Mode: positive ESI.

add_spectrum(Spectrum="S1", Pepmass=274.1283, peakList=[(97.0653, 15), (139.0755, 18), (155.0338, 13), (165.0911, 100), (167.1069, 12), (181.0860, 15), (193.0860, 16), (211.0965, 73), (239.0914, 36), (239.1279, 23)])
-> Precursor loses H2O + NH3 to 239.0914. Candidate ion formulas, none certain: C12H20NO6+, score 0.84. Assuming C12H20NO6+: fragment formulas: 239.0914 C12H15O5+, 211.0965 C11H15O4+, 193.0860 C11H13O3+, 181.0860 C10H13O3+, 167.1069 C10H15O2+, 165.0911 C10H13O2+, 155.0338 C7H7O4+, 139.0755 C8H11O2+, 97.0653 C6H9O+. Retention 4.2 min.

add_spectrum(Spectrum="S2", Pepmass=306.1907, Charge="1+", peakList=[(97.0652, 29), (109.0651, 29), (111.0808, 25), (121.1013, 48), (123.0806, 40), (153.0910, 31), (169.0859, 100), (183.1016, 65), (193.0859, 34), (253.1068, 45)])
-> By mass alone: 111.0808 C7H11O+, 109.0651 C7H9O+, 97.0652 C6H9O+. Candidate ion formulas, none certain: C14H28NO6+, score 0.25. Retention 4.3 min.

add_spectrum(Spectrum="S3", Pepmass=245.1146, peakList=[(97.0652, 49, "C6H9O+"), (109.0652, 27, "C7H9O+"), (111.0444, 22, "C6H7O2+"), (111.0806, 14, "C7H11O+"), (121.1014, 20), (123.0806, 26), (167.1066, 28, "C10H15O2+ (C3H3NaO lost)"), (168.1100, 55), (169.0858, 19, "C9H13O3+ (C4H5Na lost)"), (245.1148, 100, "C13H18NaO3+ precursor")])
-> Likely formula C13H18O3 ([M+Na]+, ion C13H18NaO3+). Retention 4.3 min.

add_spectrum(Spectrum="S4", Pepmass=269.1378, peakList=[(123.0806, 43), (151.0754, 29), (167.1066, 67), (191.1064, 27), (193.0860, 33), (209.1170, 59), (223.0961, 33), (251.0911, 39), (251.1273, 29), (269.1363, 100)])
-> Precursor loses H2O to 251.1273, C2H6O to 223.0961, C2H4O2 to 209.1170. Candidate ion formulas, none certain: C14H21O5+, score 0.88. Assuming C14H21O5+: main product ions: 209.1170 C12H17O3+, 193.0860 C11H13O3+, 191.1064 C12H15O2+, 167.1066 C10H15O2+, 151.0754 C9H11O2+. Retention 4.4 min.

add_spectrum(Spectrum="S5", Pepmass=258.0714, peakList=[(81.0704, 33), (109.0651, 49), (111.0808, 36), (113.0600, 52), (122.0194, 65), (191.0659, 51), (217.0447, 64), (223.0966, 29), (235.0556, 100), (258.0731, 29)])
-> Not annotated. Retention 4.4 min.

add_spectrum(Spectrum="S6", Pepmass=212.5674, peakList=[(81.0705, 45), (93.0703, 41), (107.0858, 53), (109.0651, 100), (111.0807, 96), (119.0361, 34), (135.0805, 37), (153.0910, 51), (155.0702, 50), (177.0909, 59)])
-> Unassigned. Retention 4.4 min.

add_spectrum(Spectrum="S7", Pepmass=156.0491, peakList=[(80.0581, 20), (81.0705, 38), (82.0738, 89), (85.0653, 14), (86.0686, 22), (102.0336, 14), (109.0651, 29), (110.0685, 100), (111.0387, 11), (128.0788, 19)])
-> By mass alone: 109.0651 C7H9O+, 81.0705 C6H9+. Retention 4.4 min.

add_spectrum(Spectrum="S8", Pepmass=332.2064, Charge="1+", peakList=[(97.0653, 47, "C6H9O+"), (109.0651, 28, "C7H9O+"), (123.0807, 56), (141.0910, 100, "C8H13O2+"), (169.0860, 35, "C9H13O3+"), (191.1068, 31), (209.1176, 42), (251.1271, 36), (279.1230, 30), (297.1338, 41)])
-> Tentative composition C16H30NO6+. Retention 4.5 min.

add_spectrum(Spectrum="S9", Pepmass=318.2272, Charge="1+", peakList=[(89.0602, 45, "C4H9O2+"), (97.0653, 51, "C6H9O+"), (101.0601, 52, "C5H9O2+"), (123.0806, 100), (137.0962, 63), (139.0753, 39, "C8H11O2+"), (141.0910, 48, "C8H13O2+"), (179.1068, 57), (225.1120, 88), (283.1540, 49)])
-> Tentative composition C16H32NO5+. This spectrum alone may not be enough to confirm it. Retention 4.5 min.

add_spectrum(Spectrum="S10", Pepmass=229.1069, peakList=[(101.0600, 51, "C5H9O2+"), (109.0651, 25, "C7H9O+"), (113.0599, 25, "C6H9O2+"), (115.0756, 17, "C6H11O2+"), (119.0857, 40, "C9H11+"), (123.1169, 21, "C9H15+"), (147.1167, 100), (151.1117, 93, "C10H15O+ (CH2O4 lost)"), (193.1222, 25), (211.1327, 16)])
-> Likely formula C11H16O5 ([M+H]+, ion C11H17O5+). Retention 4.5 min.

add_spectrum(Spectrum="S11", Pepmass=286.2009, peakList=[(111.0443, 34, "C6H7O2+"), (121.1014, 45), (123.0806, 76), (163.1117, 82), (187.1118, 100, "C13H15O+ (C2H13NO3 lost)"), (191.1065, 30, "C12H15O2+ (C3H13NO2 lost)"), (205.1222, 69, "C13H17O2+ (C2H11NO2 lost)"), (223.1328, 74, "C13H19O3+ (C2H9NO lost)"), (233.1172, 32), (251.1277, 42)])
-> Likely formula C15H24O4 ([M+NH4]+, ion C15H28NO4+). Retention 4.5 min.

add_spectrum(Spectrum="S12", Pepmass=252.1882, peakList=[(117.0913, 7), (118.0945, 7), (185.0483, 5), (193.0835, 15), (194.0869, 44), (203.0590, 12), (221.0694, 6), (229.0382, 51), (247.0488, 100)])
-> Tentative composition C12H27O5+. The selected precursor is its M+1 isotope peak. Retention 4.5 min.

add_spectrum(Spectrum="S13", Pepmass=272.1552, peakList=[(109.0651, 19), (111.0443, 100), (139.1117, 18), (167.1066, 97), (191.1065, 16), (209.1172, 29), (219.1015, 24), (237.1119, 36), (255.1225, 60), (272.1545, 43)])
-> Unknown. Retention 4.5 min.

add_spectrum(Spectrum="S14", Pepmass=296.2429, peakList=[(89.0603, 19, "C4H9O2+"), (99.0808, 5, "C6H11O+"), (117.0913, 82, "C6H13O2+"), (133.0861, 6), (135.1016, 5, "C6H15O3+"), (175.1327, 19), (193.1432, 5, "C9H21O4+"), (227.0590, 9), (238.1135, 17), (251.1852, 100, "C12H27O5+ (C2H7N lost)")])
-> [M+NH4]+ of C14H30O5; best candidate, uncertain: CCOCC(C)OCC(C)OCC(C)OCC(C)O. Class: Organooxygen compounds. Retention 4.5 min.
Ranked candidates for C14H30O5 [M+NH4]+: CCOCC(C)OCC(C)OCC(C)OCC(C)O, p=0.60; 2-[2-[2-(2-ethoxypropoxy)propoxy]propoxy]propan-1-ol, CCOC(C)COC(C)COC(C)COC(C)CO, p=0.06; something else, p=0.34

add_spectrum(Spectrum="S15", Pepmass=255.1588, peakList=[(111.0443, 65, "C6H7O2+"), (123.0806, 100), (137.0961, 42), (139.1117, 41, "C9H15O+"), (149.0961, 46, "C10H13O+"), (177.0909, 62, "C11H13O2+ (C3H10O2 lost)"), (179.1065, 64, "C11H15O2+ (C3H8O2 lost)"), (191.1065, 78, "C12H15O2+ (C2H8O2 lost)"), (219.1015, 66), (237.1119, 55)])
-> Likely formula C14H22O4 ([M+H]+, ion C14H23O4+). Retention 4.6 min.

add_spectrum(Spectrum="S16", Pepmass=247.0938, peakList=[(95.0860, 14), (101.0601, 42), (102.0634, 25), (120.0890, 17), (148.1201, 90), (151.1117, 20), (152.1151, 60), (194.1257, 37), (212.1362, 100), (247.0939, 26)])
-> Tentative composition C12H16NaO4+. Some main peaks are unassigned, so the spectrum may be mixed. Retention 4.6 min.

add_spectrum(Spectrum="S17", Pepmass=306.1908, Charge="1+", peakList=[(97.0653, 49, "C6H9O+"), (101.0601, 30, "C5H9O2+"), (111.0807, 36, "C7H11O+"), (123.0806, 69), (125.0962, 68, "C8H13O+"), (141.0910, 32, "C8H13O2+"), (153.0909, 44, "C9H13O2+"), (169.0859, 100), (183.1014, 37), (193.1223, 98, "C12H17O2+")])
-> Likely formula C14H24O6 ([M+NH4]+, ion C14H28NO6+). Retention 4.6 min.

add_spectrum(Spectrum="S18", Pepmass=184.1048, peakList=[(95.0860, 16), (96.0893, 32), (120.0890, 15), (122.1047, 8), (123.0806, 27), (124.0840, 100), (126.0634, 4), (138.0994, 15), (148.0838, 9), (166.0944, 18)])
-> Precursor loses H2O to 166.0944, CH2O2 to 138.0994, C2H4O2 to 124.0840, CH2O2 + H2O to 120.0890. Retention 4.6 min.

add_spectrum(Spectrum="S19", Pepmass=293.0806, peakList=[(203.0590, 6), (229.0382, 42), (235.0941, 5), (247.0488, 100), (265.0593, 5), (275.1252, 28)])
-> Reads as metal adduct ion. Retention 4.7 min.

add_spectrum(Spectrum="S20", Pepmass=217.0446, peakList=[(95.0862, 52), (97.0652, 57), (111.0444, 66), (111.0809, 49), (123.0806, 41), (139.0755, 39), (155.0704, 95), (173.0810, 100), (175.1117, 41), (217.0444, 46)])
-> No confident match or formula. Retention 4.8 min.

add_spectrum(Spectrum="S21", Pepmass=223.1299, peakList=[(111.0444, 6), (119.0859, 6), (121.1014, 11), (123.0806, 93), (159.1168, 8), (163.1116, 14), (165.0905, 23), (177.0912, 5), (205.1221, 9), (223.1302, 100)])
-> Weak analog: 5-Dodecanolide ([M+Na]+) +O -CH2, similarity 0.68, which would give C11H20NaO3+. Retention 4.8 min.

add_spectrum(Spectrum="S22", Pepmass=405.2481, Charge="1+", peakList=[(81.0704, 25, "C6H9+"), (93.0704, 43, "C7H9+"), (95.0860, 15, "C7H11+"), (97.0653, 12, "C6H9O+"), (99.0809, 17, "C6H11O+"), (111.0808, 100, "C7H11O+"), (117.0913, 16, "C6H13O2+"), (125.0599, 18, "C7H9O2+"), (135.1017, 20, "C6H15O3+"), (143.0703, 34, "C7H11O3+")])
-> Likely formula C20H36O8 ([M+H]+, ion C20H37O8+). Retention 4.8 min.

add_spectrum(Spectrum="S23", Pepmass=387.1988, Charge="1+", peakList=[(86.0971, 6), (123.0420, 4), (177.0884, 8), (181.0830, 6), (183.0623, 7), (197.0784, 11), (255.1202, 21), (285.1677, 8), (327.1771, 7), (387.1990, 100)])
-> By mass alone: 86.0971 C5H12N+. Retention 4.9 min.

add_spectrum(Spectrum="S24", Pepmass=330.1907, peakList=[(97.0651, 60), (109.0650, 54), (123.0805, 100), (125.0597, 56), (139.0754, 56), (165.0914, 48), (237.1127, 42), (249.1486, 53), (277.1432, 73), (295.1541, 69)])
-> Precursor loses H2O + NH3 to 295.1541. Candidate ion formulas, none certain: C16H28NO6+, score 0.87. Assuming C16H28NO6+: assigned ions: 295.1541 C16H23O5+, 277.1432 C16H21O4+, 249.1486 C15H21O3+, 237.1127 C13H17O4+, 165.0914 C10H13O2+, 139.0754 C8H11O2+, 125.0597 C7H9O2+, 109.0650 C7H9O+, 97.0651 C6H9O+. Retention 4.9 min.

add_spectrum(Spectrum="S25", Pepmass=391.2324, Charge="1+", peakList=[(81.0705, 18, "C6H9+"), (97.0653, 9, "C6H9O+"), (99.0809, 12, "C6H11O+"), (111.0808, 10, "C7H11O+"), (115.0757, 61, "C6H11O2+"), (117.0913, 22, "C6H13O2+"), (135.1017, 57, "C6H15O3+"), (149.0234, 100, "C8H5O3+"), (167.0338, 8, "C8H7O4+"), (231.1591, 23, "C12H23O4+")])
-> Tentative composition C19H35O8+. This spectrum alone may not be enough to confirm it. Retention 4.9 min.

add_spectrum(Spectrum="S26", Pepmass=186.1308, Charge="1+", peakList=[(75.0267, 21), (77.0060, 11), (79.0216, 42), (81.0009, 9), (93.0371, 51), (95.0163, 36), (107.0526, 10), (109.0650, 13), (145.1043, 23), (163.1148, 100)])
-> No confident match or formula. Retention 5.0 min.

add_spectrum(Spectrum="S27", Pepmass=314.1959, Charge="1+", peakList=[(109.0651, 24, "C7H9O+"), (123.0805, 32), (165.0910, 27, "C10H13O2+"), (169.0861, 59, "C9H13O3+"), (227.0591, 28), (245.0696, 100), (251.1277, 30, "C14H19O4+ (C2H9NO lost)"), (263.0800, 41), (269.1384, 80, "C14H21O5+ (C2H7N lost)"), (273.0677, 19)])
-> Tentative composition C16H28NO5+. Retention 5.3 min.

add_spectrum(Spectrum="S28", Pepmass=285.1694, Charge="1+", peakList=[(97.0653, 100, "C6H9O+"), (111.0806, 10, "C7H11O+"), (113.0600, 45, "C6H9O2+"), (121.1013, 9), (123.0806, 17), (133.1012, 20), (137.0963, 9), (161.1326, 18, "C12H17+"), (179.1431, 9, "C12H19O+"), (207.1381, 14, "C13H19O2+ (C2H6O3 lost)")])
-> Likely formula C15H24O5 ([M+H]+, ion C15H25O5+). Retention 5.3 min.

add_spectrum(Spectrum="S29", Pepmass=420.2592, Charge="1+", peakList=[(93.0704, 38, "C7H9+"), (97.0652, 15, "C6H9O+"), (111.0807, 100, "C7H11O+"), (115.0756, 61, "C6H11O2+"), (123.0808, 5), (125.0598, 13, "C7H9O2+"), (143.0703, 14, "C7H11O3+"), (243.1590, 5, "C13H23O4+"), (253.1433, 11), (367.2154, 7)])
-> Tentative composition C20H38NO8+. Retention 5.3 min.

add_spectrum(Spectrum="S30", Pepmass=348.2378, Charge="1+", peakList=[(97.0653, 100, "C6H9O+"), (109.0651, 16, "C7H9O+"), (113.0600, 83, "C6H9O2+"), (123.0806, 20), (141.0911, 17, "C8H13O2+"), (161.1323, 21, "C12H17+"), (169.1222, 18, "C10H17O2+"), (207.1379, 44), (225.1488, 24), (267.1590, 17, "C15H23O4+ (C2H11NO2 lost)")])
-> Likely formula C17H30O6 ([M+NH4]+, ion C17H34NO6+). Retention 5.3 min.

add_spectrum(Spectrum="S31", Pepmass=262.2010, peakList=[(97.0652, 67, "C6H9O+"), (99.0808, 100, "C6H11O+"), (113.0599, 91, "C6H9O2+"), (121.1014, 53), (127.0754, 98, "C7H11O2+"), (139.1117, 53, "C9H15O+"), (167.1069, 64, "C10H15O2+ (C3H13NO2 lost)"), (209.1172, 60), (227.1278, 84), (245.1382, 62)])
-> Likely formula C13H24O4 ([M+NH4]+, ion C13H28NO4+). Retention 5.4 min.

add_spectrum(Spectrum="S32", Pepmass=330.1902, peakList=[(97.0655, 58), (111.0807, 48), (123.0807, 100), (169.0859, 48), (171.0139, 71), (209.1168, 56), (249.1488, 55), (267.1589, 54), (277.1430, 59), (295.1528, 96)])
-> By mass alone: 111.0807 C7H11O+, 97.0655 C6H9O+. Retention 5.4 min.

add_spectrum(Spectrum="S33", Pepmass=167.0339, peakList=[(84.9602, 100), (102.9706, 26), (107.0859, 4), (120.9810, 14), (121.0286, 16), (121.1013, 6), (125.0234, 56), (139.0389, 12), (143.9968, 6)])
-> Reads as inorganic or metal-containing ion. Retention 5.5 min.

add_spectrum(Spectrum="S34", Pepmass=247.1538, peakList=[(97.0653, 13, "C6H9O+"), (109.0652, 10, "C7H9O+"), (110.0685, 14), (115.0756, 100, "C6H11O2+"), (124.0863, 5), (169.0859, 5, "C9H13O3+ (C3H10O2 lost)"), (170.0893, 18), (194.1257, 11), (212.1362, 5)])
-> Likely formula C12H22O5 ([M+H]+, ion C12H23O5+). Retention 5.5 min.

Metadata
Mass spectrometer: Q Exactive
Sample metadata: method: IODA acquisition, positive mode; run type: blank
Title: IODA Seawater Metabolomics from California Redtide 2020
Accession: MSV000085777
